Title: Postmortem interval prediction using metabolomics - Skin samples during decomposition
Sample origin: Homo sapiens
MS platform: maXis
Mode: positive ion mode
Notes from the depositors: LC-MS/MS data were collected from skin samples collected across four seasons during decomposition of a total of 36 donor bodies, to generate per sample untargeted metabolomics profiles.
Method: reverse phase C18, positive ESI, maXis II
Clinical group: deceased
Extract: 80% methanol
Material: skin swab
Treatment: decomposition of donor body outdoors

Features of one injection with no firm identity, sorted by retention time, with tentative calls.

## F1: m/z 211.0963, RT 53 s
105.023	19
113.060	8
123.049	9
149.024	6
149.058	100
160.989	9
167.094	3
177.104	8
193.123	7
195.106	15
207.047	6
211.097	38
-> Tentative composition C11H15O4+.
Structure candidates for C11H14O4 [M+H]+, most likely first: 2-(2-Hydroxyethoxy)ethyl benzoate, O=C(OCCOCCO)c1ccccc1 (27%); none of these (73%)

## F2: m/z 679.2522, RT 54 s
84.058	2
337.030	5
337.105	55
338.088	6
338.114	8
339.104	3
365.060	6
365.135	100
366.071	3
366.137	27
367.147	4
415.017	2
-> Formula candidates: C33H43O15+ (score 0.13, explains 90%).

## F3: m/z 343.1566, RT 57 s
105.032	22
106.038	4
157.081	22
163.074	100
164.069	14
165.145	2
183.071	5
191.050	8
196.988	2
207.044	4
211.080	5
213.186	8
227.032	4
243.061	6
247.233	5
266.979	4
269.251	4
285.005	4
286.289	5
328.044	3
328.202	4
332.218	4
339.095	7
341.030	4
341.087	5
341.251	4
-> Likely Di(propylene glycol) dibenzoate, CC(COCC(C)OC(=O)c1ccccc1)OC(=O)c1ccccc1 (C20H22O5, [M+H]+). A better scan would help confirm this.
Structure candidates for C20H22O5 [M+H]+, most likely first: Di(propylene glycol) dibenzoate, CC(COCC(C)OC(=O)c1ccccc1)OC(=O)c1ccccc1 (73%); none of these (27%)

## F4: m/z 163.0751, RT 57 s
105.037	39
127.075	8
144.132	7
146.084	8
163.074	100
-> Tentative composition C10H11O2+. Possibly formed in the source.

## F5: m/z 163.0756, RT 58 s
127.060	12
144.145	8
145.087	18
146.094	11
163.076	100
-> Tentative composition C10H11O2+. A better scan would help confirm this.

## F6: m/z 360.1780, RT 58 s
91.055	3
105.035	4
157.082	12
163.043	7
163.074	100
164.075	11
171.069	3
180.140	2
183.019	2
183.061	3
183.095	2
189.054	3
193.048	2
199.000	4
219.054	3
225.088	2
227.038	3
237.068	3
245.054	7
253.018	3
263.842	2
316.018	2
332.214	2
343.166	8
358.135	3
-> Tentatively Di(propylene glycol) dibenzoate, CC(COCC(C)OC(=O)c1ccccc1)OC(=O)c1ccccc1 or a related isomer (C20H22O5, [M+NH4]+).
Structure candidates for C20H22O5 [M+NH4]+, most likely first: Di(propylene glycol) dibenzoate, CC(COCC(C)OC(=O)c1ccccc1)OC(=O)c1ccccc1 (13%); 3-(3-benzoyloxypropoxy)propyl benzoate, O=C(OCCCOCCCOC(=O)c1ccccc1)c1ccccc1 (10%); 2-(2-benzoyloxypropoxy)propyl benzoate, CC(COC(=O)c1ccccc1)OCC(C)OC(=O)c1ccccc1 (8%); 2-(1-benzoyloxypropan-2-yloxy)propyl benzoate, CC(COC(=O)c1ccccc1)OC(C)COC(=O)c1ccccc1 (7%); none of these (62%)

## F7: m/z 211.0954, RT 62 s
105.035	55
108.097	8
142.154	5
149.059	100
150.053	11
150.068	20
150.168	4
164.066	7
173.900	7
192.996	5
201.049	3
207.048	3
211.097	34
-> Likely 2-(2-Hydroxyethoxy)ethyl benzoate, O=C(OCCOCCO)c1ccccc1 (C11H14O4, [M+H]+). Class: Benzene and substituted derivatives.
Structure candidates for C11H14O4 [M+H]+, most likely first: 2-(2-Hydroxyethoxy)ethyl benzoate, O=C(OCCOCCO)c1ccccc1 (74%); none of these (26%)

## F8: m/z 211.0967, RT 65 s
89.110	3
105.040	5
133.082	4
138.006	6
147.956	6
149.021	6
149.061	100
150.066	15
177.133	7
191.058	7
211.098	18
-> Likely 2-(2-Hydroxyethoxy)ethyl benzoate, O=C(OCCOCCO)c1ccccc1 (C11H14O4, [M+H]+). Class: Benzene and substituted derivatives. A better scan would help confirm this.
Structure candidates for C11H14O4 [M+H]+, most likely first: 2-(2-Hydroxyethoxy)ethyl benzoate, O=C(OCCOCCO)c1ccccc1 (74%); none of these (26%)

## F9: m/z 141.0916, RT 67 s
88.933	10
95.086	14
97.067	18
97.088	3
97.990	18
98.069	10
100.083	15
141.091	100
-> Tentative composition C8H13O2+. A better scan would help confirm this.

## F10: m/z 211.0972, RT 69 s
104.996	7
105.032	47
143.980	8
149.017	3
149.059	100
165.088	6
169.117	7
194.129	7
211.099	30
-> Likely 2-(2-Hydroxyethoxy)ethyl benzoate, O=C(OCCOCCO)c1ccccc1 (C11H14O4, [M+H]+). Class: Benzene and substituted derivatives. A better scan would help confirm this.
Structure candidates for C11H14O4 [M+H]+, most likely first: 2-(2-Hydroxyethoxy)ethyl benzoate, O=C(OCCOCCO)c1ccccc1 (77%); none of these (23%)

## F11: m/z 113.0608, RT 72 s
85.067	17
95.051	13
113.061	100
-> Composition C6H9O2+; not identified further. A better scan would help confirm this.

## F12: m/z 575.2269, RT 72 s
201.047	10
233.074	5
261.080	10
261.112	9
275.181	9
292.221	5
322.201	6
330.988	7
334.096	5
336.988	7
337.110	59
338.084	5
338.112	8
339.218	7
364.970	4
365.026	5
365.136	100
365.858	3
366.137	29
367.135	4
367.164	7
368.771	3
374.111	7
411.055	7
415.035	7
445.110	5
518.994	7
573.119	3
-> Ion C31H36NaO9+, likely [M+Na]+ of C31H36O9; structure open. A better scan would help confirm this.

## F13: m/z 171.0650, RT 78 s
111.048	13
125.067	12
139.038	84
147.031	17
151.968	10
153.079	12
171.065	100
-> Ion C8H11O4+, likely [M+H]+ of C8H10O4; structure open.
Structure candidates for C8H10O4 [M+H]+, most likely first: COc1cc(O)cc(OC)c1O (20%); Musaolide F, COCC1=C(C(C)=O)COC1=O (4%); none of these (76%)

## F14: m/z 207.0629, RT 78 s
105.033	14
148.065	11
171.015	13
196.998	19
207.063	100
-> Tentative composition C9H12NaO4+. A better scan would help confirm this.

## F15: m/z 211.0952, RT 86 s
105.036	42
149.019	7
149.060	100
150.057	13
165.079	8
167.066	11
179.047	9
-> Ion C11H15O4+, likely [M+H]+ of C11H14O4; structure open. A better scan would help confirm this.
Structure candidates for C11H14O4 [M+H]+, most likely first: 2-(2-Hydroxyethoxy)ethyl benzoate, O=C(OCCOCCO)c1ccccc1 (43%); none of these (57%)

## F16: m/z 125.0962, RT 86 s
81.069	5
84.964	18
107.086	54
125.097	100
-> Ion C8H13O+, likely [M+H]+ of C8H12O; structure open.
Structure candidates for C8H12O [M+H]+, most likely first: 2,3-Dimethyl-2-cyclohexen-1-one, CC1=C(C)C(=O)CCC1 (15%); 9-oxabicyclo[4.2.1]non-1(8)-ene, C1=C2CCCCC(C1)O2 (4%); none of these (81%)

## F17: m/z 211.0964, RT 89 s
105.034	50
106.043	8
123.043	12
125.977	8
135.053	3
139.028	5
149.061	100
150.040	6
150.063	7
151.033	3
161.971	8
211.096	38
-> Likely 2-(2-Hydroxyethoxy)ethyl benzoate, O=C(OCCOCCO)c1ccccc1 (C11H14O4, [M+H]+).
Structure candidates for C11H14O4 [M+H]+, most likely first: 2-(2-Hydroxyethoxy)ethyl benzoate, O=C(OCCOCCO)c1ccccc1 (73%); none of these (27%)

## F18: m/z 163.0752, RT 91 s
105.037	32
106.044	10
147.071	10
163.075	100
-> Tentative composition C10H11O2+.

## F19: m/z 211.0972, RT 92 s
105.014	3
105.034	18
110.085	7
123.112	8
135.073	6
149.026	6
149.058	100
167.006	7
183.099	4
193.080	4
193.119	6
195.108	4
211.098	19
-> Likely 2-(2-Hydroxyethoxy)ethyl benzoate, O=C(OCCOCCO)c1ccccc1 (C11H14O4, [M+H]+). Class: Benzene and substituted derivatives. A better scan would help confirm this.
Structure candidates for C11H14O4 [M+H]+, most likely first: 2-(2-Hydroxyethoxy)ethyl benzoate, O=C(OCCOCCO)c1ccccc1 (77%); none of these (23%)
